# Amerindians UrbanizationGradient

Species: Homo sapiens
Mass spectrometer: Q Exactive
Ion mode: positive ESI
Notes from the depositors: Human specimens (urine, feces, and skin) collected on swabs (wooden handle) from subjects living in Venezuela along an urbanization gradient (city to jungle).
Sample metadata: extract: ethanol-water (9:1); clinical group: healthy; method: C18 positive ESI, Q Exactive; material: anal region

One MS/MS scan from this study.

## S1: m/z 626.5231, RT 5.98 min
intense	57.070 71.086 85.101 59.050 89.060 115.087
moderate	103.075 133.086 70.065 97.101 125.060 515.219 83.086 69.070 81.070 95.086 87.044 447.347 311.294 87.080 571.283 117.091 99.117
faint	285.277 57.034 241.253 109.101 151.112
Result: Ion formula probably C33H72NO9+. A better scan would help confirm this. Confidence 0.69.
Peaks: 311.294 C20H39O2+ | 241.253 C16H33O+ | 151.112 C10H15O+ | 125.060 C7H9O2+ | 109.101 C8H13+ | 103.075 C5H11O2+ | 99.117 C7H15+ | 97.101 C7H13+ | 95.086 C7H11+ | 87.080 C5H11O+ | 87.044 C4H7O2+ | 85.101 C6H13+ | 83.086 C6H11+ | 81.070 C6H9+ | 71.086 C5H11+ | 69.070 C5H9+ | 59.050 C3H7O+ | 57.070 C4H9+ | 57.034 C3H5O+
Chance of each structure for C33H68O9 [M+NH4]+: CCCCCCCCCCCCCCCCCOCCOCCOCCOCCOCCOCCOCCOCCO 11% | CCCCCCCCCCCCCCCOCC(C)OCC(C)OCCOCCOCCOCCOCCOCCO 6% | CCCCCCCCCCCCOCC(C)OCC(C)OCC(C)OCC(C)OCC(C)OCCOCCOCCO 4% | other 79%
